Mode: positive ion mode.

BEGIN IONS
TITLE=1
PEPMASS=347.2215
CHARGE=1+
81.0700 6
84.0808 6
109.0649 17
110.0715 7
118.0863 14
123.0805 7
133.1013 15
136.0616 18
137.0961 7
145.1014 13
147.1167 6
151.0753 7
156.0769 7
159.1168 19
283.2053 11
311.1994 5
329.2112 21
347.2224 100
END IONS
Precursor loses H2O to 329.2112, CH2O2 + H2O to 283.2053. By mass alone: 159.1168 C12H15+, 156.0769 C6H10N3O2+, 147.1167 C11H15+, 145.1014 C11H13+, 137.0961 C9H13O+, 136.0616 C5H6N5+, 133.1013 C10H13+, 123.0805 C8H11O+, 118.0863 C5H12NO2+, 110.0715 C5H8N3+, 109.0649 C7H9O+, 84.0808 C5H10N+, 81.0700 C6H9+. Formula: undetermined. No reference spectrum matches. It comes off at 138 s.

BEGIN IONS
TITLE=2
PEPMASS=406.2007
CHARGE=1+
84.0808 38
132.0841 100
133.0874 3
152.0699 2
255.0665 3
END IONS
Tentative composition C17H32N3O6S+. It comes off at 138 s.
Candidates for C17H31N3O6S [M+H]+, with the chance of each: CSCCC(C(=O)NC(CCC(=O)O)C(=O)NC(C(=O)O)C(C)C)N(C)C (in silico): 13% | other: 87%
Fragment ions: 132.0841: C6H14NS+ | 84.0808: C5H10N+

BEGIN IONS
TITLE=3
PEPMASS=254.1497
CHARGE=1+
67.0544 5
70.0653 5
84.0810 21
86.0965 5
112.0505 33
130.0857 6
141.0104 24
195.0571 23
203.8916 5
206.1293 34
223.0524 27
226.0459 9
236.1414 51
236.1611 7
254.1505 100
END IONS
Tentative composition C12H20N3O3+. This scan alone may not settle the call. It comes off at 138 s.

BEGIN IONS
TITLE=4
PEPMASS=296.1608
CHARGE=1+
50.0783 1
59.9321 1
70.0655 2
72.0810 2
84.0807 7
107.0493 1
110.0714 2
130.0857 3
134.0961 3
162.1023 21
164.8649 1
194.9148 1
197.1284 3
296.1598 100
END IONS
Tentative composition C14H22N3O4+. It comes off at 138 s.
Fragment ions: 296.1598: C14H22N3O4+ precursor | 197.1284: C10H17N2O2+ | 162.1023: C9H12N3+ | 134.0961: C9H12N+ | 130.0857: C6H12NO2+ | 110.0714: C5H8N3+ | 107.0493: C7H7O+ | 84.0807: C5H10N+ | 72.0810: C4H10N+ | 70.0655: C4H8N+

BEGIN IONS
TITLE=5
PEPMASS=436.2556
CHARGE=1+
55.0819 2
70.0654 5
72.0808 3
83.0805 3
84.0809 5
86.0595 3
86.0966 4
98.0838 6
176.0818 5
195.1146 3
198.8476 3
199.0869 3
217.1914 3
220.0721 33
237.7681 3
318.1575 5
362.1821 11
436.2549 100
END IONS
By mass alone: 86.0966 C5H12N+, 86.0595 C4H8NO+, 84.0809 C5H10N+, 72.0808 C4H10N+, 70.0654 C4H8N+. Formula: undetermined. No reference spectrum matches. It comes off at 139 s.

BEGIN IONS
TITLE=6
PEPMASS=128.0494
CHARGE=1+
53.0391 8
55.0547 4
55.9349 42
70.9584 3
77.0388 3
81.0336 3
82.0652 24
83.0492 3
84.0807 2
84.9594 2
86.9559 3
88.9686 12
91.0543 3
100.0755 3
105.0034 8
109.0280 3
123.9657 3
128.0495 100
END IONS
Composition C9H6N+; not identified further. Another ion of the same compound would help confirm this. It comes off at 139 s.

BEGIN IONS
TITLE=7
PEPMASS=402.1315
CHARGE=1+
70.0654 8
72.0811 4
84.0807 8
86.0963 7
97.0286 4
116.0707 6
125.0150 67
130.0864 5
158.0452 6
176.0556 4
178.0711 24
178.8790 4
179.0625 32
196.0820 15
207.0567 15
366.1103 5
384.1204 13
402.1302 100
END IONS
Precursor loses H2O to 384.1204. Tentative formulas, best first: C17H25NO8P+ (91% of fragment height); C18H25ClNO7+ (91% of fragment height). If right, neutral C17H24NO8P, [M+H]+. Under C17H25NO8P+: fragments: 384.1204 C17H23NO7P+, 366.1103 C17H21NO6P+, 178.0711 C6H12NO5+, 176.0556 C6H10NO5+, 158.0452 C6H8NO4+, 130.0864 C6H12NO2+, 116.0707 C5H10NO2+, 97.0286 C5H5O2+, 86.0963 C5H12N+, 84.0807 C5H10N+, 72.0811 C4H10N+, 70.0654 C4H8N+. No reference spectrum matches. It comes off at 140 s.

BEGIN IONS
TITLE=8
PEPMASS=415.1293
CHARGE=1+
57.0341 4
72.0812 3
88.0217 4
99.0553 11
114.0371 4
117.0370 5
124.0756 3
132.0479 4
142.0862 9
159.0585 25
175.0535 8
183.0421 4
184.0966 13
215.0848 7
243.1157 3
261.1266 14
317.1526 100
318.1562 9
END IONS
Likely CCC(=O)SCCNC(=O)CCNC(=O)C(O)C(C)(C)COP(=O)(O)O (C14H27N2O8PS, [M+H]+). It comes off at 141 s.
Candidates for C14H27N2O8PS [M+H]+, with the chance of each: CCC(=O)SCCNC(=O)CCNC(=O)C(O)C(C)(C)COP(=O)(O)O: 75% | other: 25%
Fragment ions: 317.1526: C14H25N2O4S+ (*CC(C)(C)C(O)C(=O)NCCC(=O)NCCSC(=O)CC) | 261.1266: C11H21N2O3S+ | 215.0848: C9H15N2O2S+ | 184.0966: C9H14NO3+ | 183.0421: C5H12O5P+ (*C(O)C(C)(C)COP(=O)(O)O) | 159.0585: C6H11N2OS+ | 142.0862: C7H12NO2+ | 132.0479: C5H10NOS+ (*NCCSC(=O)CC) | 117.0370: C5H9OS+ (*CCSC(=O)CC) | 99.0553: C4H7N2O+

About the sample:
Source: Mus musculus
Acquired on: Q Exactive
Study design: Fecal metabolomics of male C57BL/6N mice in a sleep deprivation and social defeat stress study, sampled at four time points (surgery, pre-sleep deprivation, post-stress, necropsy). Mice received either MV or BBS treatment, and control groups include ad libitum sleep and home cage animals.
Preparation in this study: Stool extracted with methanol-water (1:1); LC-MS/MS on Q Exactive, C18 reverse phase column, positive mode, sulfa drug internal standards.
Time: surgery
Sleep: ad libitum
Material: stool
Treatment: MV
Latitude and longitude as deposited: 42.06 N, 87.67 W
Extract: methanol-water (1:1)
Strain: C57BL/6N
Method: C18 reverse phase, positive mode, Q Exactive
Dataset: ONR Primary - Stool
